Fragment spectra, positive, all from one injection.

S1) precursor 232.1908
154.159=100.0 "C10H20N+ loss of C2H6O3", 172.076=48.9, 95.086=33.7 "C7H11+", 155.107=22.7 "C9H15O2+ loss of C3H11NO", 81.070=22.5 "C6H9+", 172.170=17.0 "C10H22NO+ loss of C2H4O2", 200.028=16.1, 97.065=15.6 "C6H9O+",
129.091=11.3 "C7H13O2+", 172.034=10.6, 165.091=10.6, 215.128=10.6, 214.180=10.1 "C12H24NO2+ loss of H2O", 137.096=8.0 "C9H13O+ loss of C3H13NO2", 127.075=7.2 "C7H11O2+", 99.081=7.1 "C6H11O+",
99.044=6.5 "C5H7O2+", 191.105=6.5, 113.096=5.7 "C7H13O+", 197.118=5.2, 123.081=5.2, 102.055=4.7 "C4H8NO2+"
Result: Likely formula C12H25NO3 ([M+H]+, ion C12H26NO3+). Estimated probability 0.74. tR 6.0 min.

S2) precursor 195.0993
195.101=100.0 "C9H16NaO3+ (precursor)", 153.091=85.6 "C9H13O2+ loss of H3NaO", 135.080=68.6 "C9H11O+ loss of H5NaO2", 125.060=66.6 "C7H9O2+ loss of C2H7NaO", 137.096=40.0 "C9H13O+ loss of H3NaO2", 107.086=35.8 "C8H11+ loss of CH5NaO3", 93.070=29.6 "C7H9+", 149.096=25.0,
121.101=22.3, 111.080=22.0 "C7H11O+ loss of C2H5NaO2", 137.060=20.7, 135.117=20.3, 177.091=19.8, 109.065=18.7 "C7H9O+ loss of C2H7NaO2", 177.127=17.8, 163.075=17.1,
131.086=16.9, 159.117=16.7, 149.133=14.3, 121.065=13.4 "C8H9O+ loss of CH7NaO2", 119.086=12.7 "C9H11+ loss of H5NaO3", 123.080=11.4
Result: Likely formula C9H16O3 ([M+Na]+, ion C9H16NaO3+). This ion alone may not settle the call. Estimated probability 0.86. tR 6.2 min.

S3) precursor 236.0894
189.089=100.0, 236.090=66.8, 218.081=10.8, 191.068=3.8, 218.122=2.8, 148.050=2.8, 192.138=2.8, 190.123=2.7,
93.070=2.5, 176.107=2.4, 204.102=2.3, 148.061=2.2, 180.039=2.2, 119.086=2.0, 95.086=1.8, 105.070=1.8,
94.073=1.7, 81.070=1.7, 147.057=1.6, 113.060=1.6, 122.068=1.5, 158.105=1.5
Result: Likely formula C10H15NO4 ([M+Na]+, ion C10H15NNaO4+). tR 6.4 min.

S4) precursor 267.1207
267.120=100.0 "C12H20NaO5+ (precursor)", 209.117=29.8 "C12H17O3+ loss of H3NaO2", 249.149=25.1, 183.102=22.4 "C10H15O3+ loss of C2H5NaO2", 111.044=21.2 "C6H7O2+", 191.107=21.2 "C12H15O2+ loss of H5NaO3", 109.065=19.9 "C7H9O+", 123.080=19.8,
189.127=19.1, 231.138=18.3, 165.091=17.5 "C10H13O2+", 99.044=16.7 "C5H7O2+", 145.101=16.1 "C11H13+", 177.127=15.5, 207.138=15.3, 93.070=14.9 "C7H9+",
119.086=14.5 "C9H11+", 173.096=13.7 "C12H13O+ loss of H7NaO4", 121.101=13.7, 151.075=13.7 "C9H11O2+", 95.086=13.6 "C7H11+", 149.096=13.0 "C10H13O+"
Result: Likely formula C12H20O5 ([M+Na]+, ion C12H20NaO5+). Estimated probability 0.73. tR 6.6 min.

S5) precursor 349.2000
349.199=100.0 "C20H29O5+ (precursor)", 331.190=10.7 "C20H27O4+ loss of H2O", 331.153=8.4, 99.044=8.3 "C5H7O2+", 109.065=6.6 "C7H9O+", 123.081=6.3, 303.159=5.8 "C18H23O4+ loss of C2H6O", 93.070=5.6 "C7H9+",
149.096=5.6 "C10H13O+", 107.085=5.5 "C8H11+", 285.149=5.5 "C18H21O3+ loss of C2H8O2", 119.086=5.2 "C9H11+", 313.143=5.2, 135.080=5.1 "C9H11O+", 161.096=4.9 "C11H13O+", 313.180=4.7 "C20H25O3+ loss of 2 H2O",
165.091=4.6 "C10H13O2+", 145.101=4.6 "C11H13+", 133.101=4.6 "C10H13+", 173.096=4.3 "C12H13O+", 175.112=4.3 "C12H15O+", 121.065=4.2 "C8H9O+"
Result: Best ion formula, uncertain: C20H29O5+. This scan alone may not settle the call. Estimated probability 0.56. tR 6.6 min.

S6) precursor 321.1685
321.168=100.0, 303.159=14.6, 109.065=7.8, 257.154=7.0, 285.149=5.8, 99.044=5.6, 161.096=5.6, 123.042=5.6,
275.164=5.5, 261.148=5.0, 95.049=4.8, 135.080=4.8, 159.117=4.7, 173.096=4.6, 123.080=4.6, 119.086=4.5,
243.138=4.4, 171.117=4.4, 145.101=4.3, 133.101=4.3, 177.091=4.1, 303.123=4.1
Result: Mass differences fit H2O to 303.159. Fragments with one fitting formula: 171.117 C13H15+, 159.117 C12H15+, 145.101 C11H13+, 135.080 C9H11O+, 133.101 C10H13+, 119.086 C9H11+, 109.065 C7H9O+, 99.044 C5H7O2+, 95.049 C6H7O+. tR 6.7 min.

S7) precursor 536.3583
536.360=100.0 "C30H50NO7+ (precursor)", 518.348=28.8 "C30H48NO6+ loss of H2O", 324.187=10.8, 500.337=8.0 "C30H46NO5+ loss of 2 H2O", 323.181=6.7, 109.065=5.5 "C7H9O+", 474.323=5.2 "C28H44NO5+ loss of C2H6O2", 81.070=3.3 "C6H9+",
95.049=3.0 "C6H7O+", 165.092=2.9 "C10H13O2+", 93.070=2.8 "C7H9+", 121.101=2.7, 83.049=2.7 "C5H7O+", 187.112=2.7 "C13H15O+", 99.044=2.6 "C5H7O2+", 86.096=2.6 "C5H12N+",
95.085=2.6 "C7H11+", 135.081=2.4 "C9H11O+", 133.101=2.4 "C10H13+", 123.081=2.4, 121.065=2.3 "C8H9O+", 111.080=2.2 "C7H11O+"
Result: Best ion formula, uncertain: C30H50NO7+. This spectrum alone may not be enough to confirm it. Estimated probability 0.69. tR 6.8 min.

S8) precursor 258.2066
223.133=100.0, 241.144=64.2, 195.138=58.7 "C12H19O2+ loss of C2H9NO", 113.060=58.3 "C6H9O2+", 111.081=57.8 "C7H11O+", 137.096=51.9 "C9H13O+", 121.101=44.0, 209.117=41.9,
163.112=39.6 "C11H15O+ loss of C3H13NO2", 177.127=36.9 "C12H17O+ loss of C2H11NO2", 107.086=35.0 "C8H11+", 123.080=33.8, 205.123=33.7, 95.086=32.6 "C7H11+", 109.065=32.6 "C7H9O+", 226.181=30.6 "C13H24NO2+ loss of CH4O",
93.070=29.3 "C7H9+", 217.083=28.5, 109.101=28.0 "C8H13+", 139.112=26.8 "C9H15O+", 181.122=26.8 "C11H17O2+ loss of C3H11NO", 167.106=26.1
Result: Best ion formula, uncertain: C14H28NO3+. This spectrum alone may not be enough to confirm it. Estimated probability 0.80. tR 6.8 min.

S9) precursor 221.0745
221.074=100.0 "C11H13N2OS+ (precursor)", 161.096=12.6 "C11H13O+ loss of N2S", 123.080=9.3, 203.106=9.3, 189.055=8.4, 177.048=8.2 "C9H9N2S+ loss of C2H4O", 175.112=6.7, 179.107=5.7,
133.101=5.4 "C10H13+ loss of CN2OS", 119.086=4.7 "C9H11+", 105.070=4.4 "C8H9+", 99.044=3.8, 93.070=3.7 "C7H9+", 157.101=3.6, 203.070=3.5, 147.080=3.3 "C10H11O+ loss of CH2N2S",
163.112=3.3, 143.085=3.3 "C11H11+ loss of H2N2OS", 161.133=3.3, 165.055=3.2, 161.060=3.1, 107.085=3.1 "C8H11+"
Result: [M+H]+ of C11H12N2OS; best candidate, uncertain: 2-(4-Morpholinyl)benzothiazole, c1ccc2sc(N3CCOCC3)nc2c1. This spectrum alone may not be enough to confirm it. Estimated probability 0.50. tR 6.9 min.
Possible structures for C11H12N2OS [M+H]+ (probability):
  50% 2-(4-Morpholinyl)benzothiazole, c1ccc2sc(N3CCOCC3)nc2c1
  50% something else

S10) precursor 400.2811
170.118=100.0 "C9H16NO2+", 400.282=32.3 "C20H38N3O5+ (precursor)", 257.186=26.3 "C13H25N2O3+", 88.039=20.8 "C3H6NO2+", 132.102=9.5 "C6H14NO2+", 275.197=9.4 "C13H27N2O4+", 99.044=3.9, 365.197=2.0,
109.065=1.7, 347.186=1.7, 121.101=1.5, 127.075=1.5, 183.102=1.4, 123.080=1.3, 231.171=1.2, 249.148=1.2,
267.159=1.1, 95.049=1.1, 165.091=1.1, 93.070=1.1, 150.112=1.0
Result: Likely formula C20H37N3O5 ([M+H]+, ion C20H38N3O5+). Estimated probability 0.88. tR 7.1 min.
Possible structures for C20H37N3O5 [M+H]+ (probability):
  17% O=C(NC1CCCCC1)OCCN(CCO)CCOC(=O)NC1CCCCC1 (in silico)
  83% something else

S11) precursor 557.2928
126.022=100.0 "C2H8NO3S+", 404.283=60.6 "C21H42NO4S+", 414.267=18.4 "C22H40NO4S+", 432.278=14.0 "C22H42NO5S+", 81.070=10.1 "C6H9+", 95.085=9.9 "C7H11+", 279.268=9.7 "C19H35O+", 109.101=7.4 "C8H13+",
386.273=6.4 "C21H40NO3S+", 97.101=6.0 "C7H13+", 557.293=5.9 "C24H49N2O8S2+ (precursor)", 123.117=5.3 "C9H15+", 83.086=5.1 "C6H11+", 128.018=4.2, 111.117=4.1 "C8H15+", 261.258=4.0 "C19H33+",
149.133=4.0, 135.117=3.2, 163.148=3.0, 121.101=3.0, 107.085=2.7, 93.070=2.5
Result: Likely formula C24H48N2O8S2 ([M+H]+, ion C24H49N2O8S2+). Estimated probability 0.78. tR 7.2 min.
Possible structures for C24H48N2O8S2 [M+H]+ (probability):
  10% O=C(CCCCCCCCCCCCCCCCCCC(=O)NCCS(=O)(=O)O)NCCS(=O)(=O)O (in silico)
  90% something else

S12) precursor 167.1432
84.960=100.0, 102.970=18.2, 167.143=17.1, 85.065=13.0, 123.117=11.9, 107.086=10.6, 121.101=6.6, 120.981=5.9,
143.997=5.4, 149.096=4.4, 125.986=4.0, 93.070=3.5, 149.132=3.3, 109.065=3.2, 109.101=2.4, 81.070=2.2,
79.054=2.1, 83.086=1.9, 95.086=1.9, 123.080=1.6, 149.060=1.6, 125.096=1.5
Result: Ion formula C11H19O+; adduct and structure open. Some main peaks are unassigned, so the spectrum may be mixed. tR 7.3 min.

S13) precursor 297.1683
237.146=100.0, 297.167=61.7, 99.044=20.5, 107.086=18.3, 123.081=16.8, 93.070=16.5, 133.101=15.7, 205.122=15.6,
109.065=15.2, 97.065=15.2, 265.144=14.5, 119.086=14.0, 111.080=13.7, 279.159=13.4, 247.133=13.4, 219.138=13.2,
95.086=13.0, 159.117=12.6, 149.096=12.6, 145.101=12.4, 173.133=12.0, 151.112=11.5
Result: Formula candidates: C14H26NaO5+, score 0.14. Mass differences fit C2H4O2 to 237.146. Fragments with one fitting formula: 173.133 C13H17+, 159.117 C12H15+, 151.112 C10H15O+, 149.096 C10H13O+, 145.101 C11H13+, 133.101 C10H13+, 119.086 C9H11+, 111.080 C7H11O+, 109.065 C7H9O+, 107.086 C8H11+, 99.044 C5H7O2+, 97.065 C6H9O+, 95.086 C7H11+, 93.070 C7H9+. tR 7.4 min.

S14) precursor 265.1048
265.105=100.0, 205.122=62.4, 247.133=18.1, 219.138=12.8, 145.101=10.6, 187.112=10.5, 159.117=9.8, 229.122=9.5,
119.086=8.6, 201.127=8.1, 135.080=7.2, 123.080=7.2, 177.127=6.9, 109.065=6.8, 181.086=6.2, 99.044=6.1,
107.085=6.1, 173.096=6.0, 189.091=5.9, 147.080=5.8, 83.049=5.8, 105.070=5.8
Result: Likely formula C12H18O5 ([M+Na]+, ion C12H18NaO5+). tR 7.6 min.

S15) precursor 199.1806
121.101=100.0, 107.086=89.2 "C8H11+ loss of C3H12N2O", 149.096=65.2, 125.096=44.0 "C8H13O+ loss of C3H10N2", 93.070=25.8 "C7H9+", 109.065=25.5 "C7H9O+ loss of C4H14N2", 167.107=24.8, 199.180=22.5 "C11H23N2O+ (precursor)",
100.076=22.1 "C5H10NO+ loss of C6H13N", 139.112=20.8 "C9H15O+ loss of C2H8N2", 181.122=20.1, 105.070=17.6 "C8H9+ loss of C3H14N2O", 81.070=14.7 "C6H9+", 139.075=13.7, 95.086=13.4 "C7H11+", 111.080=12.8 "C7H11O+ loss of C4H12N2",
83.086=12.7 "C6H11+", 79.054=11.3 "C6H7+", 97.065=9.5 "C6H9O+", 111.044=9.0, 131.086=8.7, 97.101=8.3 "C7H13+"
Result: Likely formula C11H22N2O ([M+H]+, ion C11H23N2O+). Estimated probability 0.85. tR 7.6 min.

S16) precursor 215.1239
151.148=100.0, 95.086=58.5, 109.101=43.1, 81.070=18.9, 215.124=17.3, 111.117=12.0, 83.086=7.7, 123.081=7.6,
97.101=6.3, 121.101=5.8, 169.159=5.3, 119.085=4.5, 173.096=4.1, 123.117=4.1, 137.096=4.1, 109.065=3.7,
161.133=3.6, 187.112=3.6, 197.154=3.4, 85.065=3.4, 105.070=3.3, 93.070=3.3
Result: No annotation. tR 7.8 min.

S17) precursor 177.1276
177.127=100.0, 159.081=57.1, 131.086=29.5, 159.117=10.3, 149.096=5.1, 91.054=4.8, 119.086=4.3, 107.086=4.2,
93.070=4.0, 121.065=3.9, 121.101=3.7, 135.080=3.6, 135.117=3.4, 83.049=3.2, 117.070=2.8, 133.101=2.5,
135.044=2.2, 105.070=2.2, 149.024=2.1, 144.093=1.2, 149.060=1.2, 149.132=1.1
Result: Ion formula C12H17O+; adduct and structure open. tR 7.9 min.

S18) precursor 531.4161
487.426=100.0 "C31H55N2O2+ loss of CO2", 143.118=65.5 "C7H15N2O+", 419.363=43.5 "C26H47N2O2+", 211.181=34.4 "C12H23N2O+", 84.081=34.1 "C5H10N+", 114.091=33.6 "C6H12NO+", 182.154=10.3 "C11H20NO+", 131.118=9.2 "C6H15N2O+",
531.416=7.6 "C32H55N2O4+ (precursor)", 147.117=5.2 "C11H15+", 199.181=5.2 "C11H23N2O+", 279.243=4.2 "C17H31N2O+", 133.101=3.8, 161.133=3.1, 351.299=3.1, 119.086=3.0,
267.244=2.8, 203.179=2.4, 121.101=2.0, 95.086=2.0, 81.070=1.8, 138.128=1.8
Result: Likely formula C32H54N2O4 ([M+H]+, ion C32H55N2O4+). Estimated probability 0.81. tR 8.2 min.

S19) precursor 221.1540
221.154=100.0 "C14H21O2+ (precursor)", 190.116=42.7, 203.143=34.5 "C14H19O+ loss of H2O", 161.096=29.9 "C11H13O+ loss of C3H8O", 161.133=24.6 "C12H17+ loss of C2H4O2", 119.086=18.6 "C9H11+", 133.101=17.5 "C10H13+ loss of C4H8O2", 179.107=17.0 "C11H15O2+ loss of C3H6",
123.081=16.9, 105.070=14.7 "C8H9+", 179.143=14.3 "C12H19O+ loss of C2H2O", 163.075=13.5 "C10H11O2+ loss of C4H10", 163.112=12.7 "C11H15O+ loss of C3H6O", 111.081=12.2 "C7H11O+", 175.112=12.0 "C12H15O+ loss of C2H6O", 112.084=11.7,
203.107=11.4, 93.070=11.4 "C7H9+", 159.117=11.1 "C12H15+ loss of C2H6O2", 84.089=10.7, 83.086=10.6 "C6H11+", 121.101=10.3
Result: Ion formula C14H21O2+; adduct and structure open. Estimated probability 1.00. tR 8.2 min.

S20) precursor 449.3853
225.197=100.0 "C13H25N2O+", 109.065=49.9 "C7H9O+", 99.044=47.9 "C5H7O2+", 95.049=40.4 "C6H7O+", 93.070=40.1 "C7H9+", 165.091=39.1 "C10H13O2+", 107.086=37.8 "C8H11+", 125.096=36.0 "C8H13O+",
135.080=34.5 "C9H11O+", 121.065=33.8 "C8H9O+", 123.080=32.7, 121.101=31.5, 133.101=29.9 "C10H13+", 153.091=29.0 "C9H13O2+", 125.060=28.6 "C7H9O2+", 145.101=28.4 "C11H13+",
149.096=27.9 "C10H13O+", 95.085=27.2 "C7H11+", 85.065=26.4 "C5H9O+", 131.086=25.0 "C10H11+", 105.070=24.6 "C8H9+", 81.070=23.8 "C6H9+"
Result: Ion formula C26H49N4O2+; adduct and structure open. This scan alone may not settle the call. Estimated probability 0.91. tR 8.6 min.

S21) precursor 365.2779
365.277=100.0 "C19H38N2NaO3+ (precursor)", 307.272=51.4 "C17H36N2NaO+ loss of C2H2O2", 262.214=38.6 "C15H29NNaO+", 126.053=33.4 "C4H9NNaO2+", 240.232=22.8 "C15H30NO+", 93.070=9.4 "C7H9+", 99.044=9.4 "C5H7O2+", 123.080=8.9,
85.065=8.5 "C5H9O+", 95.049=8.3 "C6H7O+", 109.065=7.8 "C7H9O+", 107.086=7.4 "C8H11+", 135.080=7.4 "C9H11O+", 347.185=7.0, 165.091=7.0 "C10H13O2+", 133.101=7.0 "C10H13+",
175.112=6.5 "C12H15O+", 119.085=6.4 "C9H11+", 159.117=6.3 "C12H15+", 183.102=5.9 "C10H15O3+", 125.096=5.9 "C8H13O+", 95.086=5.8 "C7H11+"
Result: [M+Na]+ of C19H38N2O3; a weak lead is Lauramidopropyl betaine, CCCCCCCCCCCC(=O)NCCC[N+](C)(C)CC(=O)[O-] or something close to it. This scan alone may not settle the call. Estimated probability 0.57. tR 8.6 min.
Possible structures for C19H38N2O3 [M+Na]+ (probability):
  57% Lauramidopropyl betaine, CCCCCCCCCCCC(=O)NCCC[N+](C)(C)CC(=O)[O-]
  43% something else

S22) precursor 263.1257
263.126=100.0 "C13H20NaO4+ (precursor)", 203.107=14.5 "C13H15O2+ loss of H5NaO2", 245.154=10.4, 203.143=8.2, 245.117=7.6, 161.096=7.5 "C11H13O+", 119.085=7.1 "C9H11+", 199.064=7.0,
123.080=6.9, 159.117=6.8 "C12H15+", 149.096=6.7 "C10H13O+", 107.085=6.6 "C8H11+", 175.112=6.5 "C12H15O+ loss of CH5NaO3", 135.080=6.4 "C9H11O+", 217.123=6.3, 157.102=6.1 "C12H13+",
131.085=6.1 "C10H11+", 121.101=5.9, 93.070=5.7 "C7H9+", 109.065=5.7 "C7H9O+", 189.091=5.7 "C12H13O2+ loss of CH7NaO2", 145.101=5.5 "C11H13+"
Result: Likely formula C13H20O4 ([M+Na]+, ion C13H20NaO4+). This scan alone may not settle the call. Estimated probability 0.87. tR 8.6 min.

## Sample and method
Source given for the study: environmental samples
Acquired on: Q Exactive
Study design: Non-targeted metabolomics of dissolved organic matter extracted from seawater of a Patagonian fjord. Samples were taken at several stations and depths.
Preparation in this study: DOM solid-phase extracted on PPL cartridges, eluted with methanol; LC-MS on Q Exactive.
Extract: PPL solid-phase extraction, methanol
Setting: water depth 12 m
Material: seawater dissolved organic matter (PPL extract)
Study: DOM - Patagonia Fjord
MassIVE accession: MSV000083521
